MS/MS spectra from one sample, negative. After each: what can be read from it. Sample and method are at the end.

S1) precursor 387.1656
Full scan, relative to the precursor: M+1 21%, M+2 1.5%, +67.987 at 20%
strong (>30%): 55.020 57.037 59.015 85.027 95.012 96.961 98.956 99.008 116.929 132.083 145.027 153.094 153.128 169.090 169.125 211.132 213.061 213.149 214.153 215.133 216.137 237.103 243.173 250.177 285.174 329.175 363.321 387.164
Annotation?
Best ion formula, uncertain: C18H27O9-. RT = 5.9 min CE 15.

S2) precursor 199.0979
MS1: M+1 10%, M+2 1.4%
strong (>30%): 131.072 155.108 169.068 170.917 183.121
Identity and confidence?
Ion C10H15O4-, likely [M-H]- of C10H16O4; structure open. Much of the strong signal is not assigned to this ion. RT = 5.9 min CE 15.

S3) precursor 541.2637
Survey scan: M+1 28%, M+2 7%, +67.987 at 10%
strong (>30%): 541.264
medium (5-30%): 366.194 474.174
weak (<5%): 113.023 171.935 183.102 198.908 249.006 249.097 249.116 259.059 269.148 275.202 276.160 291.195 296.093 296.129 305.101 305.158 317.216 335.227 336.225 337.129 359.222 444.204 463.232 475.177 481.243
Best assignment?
Best ion formula, uncertain: C27H41O11-. This scan alone may not settle the call. RT = 6.0 min CE 15.

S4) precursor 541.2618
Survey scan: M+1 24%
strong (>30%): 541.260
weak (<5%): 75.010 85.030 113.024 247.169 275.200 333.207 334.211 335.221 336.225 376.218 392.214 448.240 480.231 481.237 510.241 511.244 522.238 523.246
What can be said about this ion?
No confident match or formula. RT = 6.3 min CE 15.

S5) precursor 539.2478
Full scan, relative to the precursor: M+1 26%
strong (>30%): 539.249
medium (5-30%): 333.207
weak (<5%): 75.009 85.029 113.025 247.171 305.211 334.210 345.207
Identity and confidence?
Best ion formula, uncertain: C27H39O11-. Another ion of the same compound would help confirm this. Estimated probability 0.56. RT = 6.5 min CE 15.
Assigned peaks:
  m/z 75.009 C2H3O3-
  m/z 85.029 C4H5O2-
  m/z 113.025 C5H5O3-
  m/z 247.171 C16H23O2-
  m/z 305.211 C19H29O3-
  m/z 333.207 C20H29O4-
  m/z 345.207 C21H29O4-
  m/z 539.249 C27H39O11- precursor

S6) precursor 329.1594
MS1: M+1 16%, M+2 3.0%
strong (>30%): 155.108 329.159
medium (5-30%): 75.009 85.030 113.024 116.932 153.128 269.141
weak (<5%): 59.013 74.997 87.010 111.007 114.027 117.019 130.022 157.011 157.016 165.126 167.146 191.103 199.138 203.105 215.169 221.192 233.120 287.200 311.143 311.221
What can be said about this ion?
Best ion formula, uncertain: C16H25O7-. Estimated probability 0.63. RT = 6.6 min CE 15.
Assigned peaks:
  m/z 59.013 C2H3O2-
  m/z 75.009 C2H3O3-
  m/z 85.030 C4H5O2-
  m/z 87.010 C3H3O3-
  m/z 113.024 C5H5O3-
  m/z 117.019 C4H5O4-
  m/z 153.128 C10H17O-
  m/z 155.108 C9H15O2-
  m/z 233.120 C14H17O3- (loss of C2H8O4)
  m/z 269.141 C14H21O5- (loss of C2H4O2)
  m/z 329.159 C16H25O7- precursor

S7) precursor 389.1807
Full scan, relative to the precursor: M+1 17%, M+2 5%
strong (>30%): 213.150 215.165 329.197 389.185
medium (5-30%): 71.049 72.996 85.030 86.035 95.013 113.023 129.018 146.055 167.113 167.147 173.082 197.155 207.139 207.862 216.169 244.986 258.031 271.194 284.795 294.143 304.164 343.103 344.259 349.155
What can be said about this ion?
Ion C18H29O9-, likely [M+CH3COO]- of C16H26O7; structure open. Another ion of the same compound would help confirm this. Estimated probability 0.71. RT = 6.7 min CE 15.
Assigned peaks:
  m/z 71.049 C4H7O-
  m/z 85.030 C4H5O2-
  m/z 95.013 C5H3O2-
  m/z 113.023 C5H5O3-
  m/z 129.018 C5H5O4-
  m/z 173.082 C8H13O4-
  m/z 197.155 C12H21O2-
  m/z 207.139 C13H19O2-
  m/z 213.150 C12H21O3-
  m/z 215.165 C12H23O3-
  m/z 389.185 C18H29O9- precursor

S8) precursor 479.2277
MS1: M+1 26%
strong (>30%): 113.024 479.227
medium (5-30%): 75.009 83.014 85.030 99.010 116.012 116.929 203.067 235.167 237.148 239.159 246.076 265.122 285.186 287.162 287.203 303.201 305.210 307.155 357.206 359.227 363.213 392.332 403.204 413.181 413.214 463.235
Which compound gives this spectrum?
Best ion formula, uncertain: C25H35O9-. Estimated probability 0.59. RT = 6.7 min CE 15.
Possible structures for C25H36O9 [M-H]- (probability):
  11-Oxo-androsterone glucuronide, CC12CC(=O)C3C(CCC4CC(OC5OC(C(=O)O)C(O)C(O)C5O)CCC43C)C1CCC2=O 20%
  other 80%
Assigned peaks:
  m/z 75.009 C2H3O3-
  m/z 83.014 C4H3O2-
  m/z 85.030 C4H5O2-
  m/z 99.010 C4H3O3-
  m/z 113.024 C5H5O3-
  m/z 237.148 C14H21O3-
  m/z 285.186 C19H25O2-
  m/z 287.203 C19H27O2-
  m/z 305.210 C19H29O3-
  m/z 307.155 C17H23O5-
  m/z 357.206 C22H29O4-
  m/z 413.181 C20H29O9- (loss of C5H6)
  m/z 479.227 C25H35O9- precursor

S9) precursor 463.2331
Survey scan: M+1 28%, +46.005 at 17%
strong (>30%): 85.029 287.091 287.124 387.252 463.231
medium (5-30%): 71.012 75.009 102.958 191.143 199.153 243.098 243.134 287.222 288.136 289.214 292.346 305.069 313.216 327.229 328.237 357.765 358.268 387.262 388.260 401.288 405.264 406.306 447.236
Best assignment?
Best ion formula, uncertain: C25H35O8-. RT = 6.8 min CE 15.

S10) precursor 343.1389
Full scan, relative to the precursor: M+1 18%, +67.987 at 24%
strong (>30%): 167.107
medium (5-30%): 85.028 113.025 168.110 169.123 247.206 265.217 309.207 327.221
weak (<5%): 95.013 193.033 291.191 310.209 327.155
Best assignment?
Best ion formula, uncertain: C16H23O8-. This scan alone may not settle the call. Estimated probability 0.80. RT = 6.9 min CE 15.
Assigned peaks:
  m/z 85.028 C4H5O2-
  m/z 113.025 C5H5O3-
  m/z 167.107 C10H15O2-
  m/z 169.123 C10H17O2-

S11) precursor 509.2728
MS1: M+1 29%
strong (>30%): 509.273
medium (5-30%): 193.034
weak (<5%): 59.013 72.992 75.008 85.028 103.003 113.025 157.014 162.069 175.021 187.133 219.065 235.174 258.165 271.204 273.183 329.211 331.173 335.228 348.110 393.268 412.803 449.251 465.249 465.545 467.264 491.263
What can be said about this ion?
Best ion formula, uncertain: C27H41O9-. Estimated probability 0.54. RT = 7.0 min CE 15.
Assigned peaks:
  m/z 59.013 C2H3O2-
  m/z 72.992 C2HO3-
  m/z 75.008 C2H3O3-
  m/z 103.003 C3H3O4-
  m/z 113.025 C5H5O3-
  m/z 157.014 C6H5O5-
  m/z 187.133 C10H19O3-
  m/z 193.034 C6H9O7-
  m/z 219.065 C12H11O4-
  m/z 329.211 C21H29O3-
  m/z 393.268 C23H37O5-
  m/z 465.249 C25H37O8- (loss of C2H4O)
  m/z 467.264 C25H39O8- (loss of C2H2O)
  m/z 491.263 C27H39O8- (loss of H2O)
  m/z 509.273 C27H41O9- precursor

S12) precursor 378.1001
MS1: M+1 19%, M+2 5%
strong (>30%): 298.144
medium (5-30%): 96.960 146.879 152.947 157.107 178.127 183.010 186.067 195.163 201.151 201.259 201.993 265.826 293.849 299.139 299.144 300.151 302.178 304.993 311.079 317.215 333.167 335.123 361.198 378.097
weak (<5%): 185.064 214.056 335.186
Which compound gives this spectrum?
Ion C18H20NO6S-, likely [M-H]- of C18H21NO6S; structure open. This scan alone may not settle the call. Estimated probability 0.90. RT = 7.1 min CE 15.
Assigned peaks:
  m/z 96.960 HO4S-
  m/z 185.064 C9H13O2S-
  m/z 214.056 C9H12NO3S-
  m/z 298.144 C18H20NO3- (loss of SO3)

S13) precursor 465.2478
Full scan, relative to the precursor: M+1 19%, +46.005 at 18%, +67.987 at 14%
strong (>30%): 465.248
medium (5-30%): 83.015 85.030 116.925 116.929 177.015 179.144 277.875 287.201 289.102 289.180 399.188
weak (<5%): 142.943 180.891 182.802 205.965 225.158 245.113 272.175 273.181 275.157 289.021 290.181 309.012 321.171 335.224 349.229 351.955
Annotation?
Best ion formula, uncertain: C25H37O8-. This scan alone may not settle the call. RT = 7.3 min CE 15.

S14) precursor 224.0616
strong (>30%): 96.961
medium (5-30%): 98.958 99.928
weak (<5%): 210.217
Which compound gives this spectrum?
Reads as multiply charged ion. Another ion of the same compound would help confirm this. Estimated probability 0.90. RT = 7.4 min CE 15.

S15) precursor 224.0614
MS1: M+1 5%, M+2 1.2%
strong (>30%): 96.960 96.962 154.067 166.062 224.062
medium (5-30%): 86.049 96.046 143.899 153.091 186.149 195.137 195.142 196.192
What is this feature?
Best ion formula, uncertain: C7H14NO5S-. This scan alone may not settle the call. RT = 7.5 min CE 15.

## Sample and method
MS platform: Waters SYNAPT G2-S
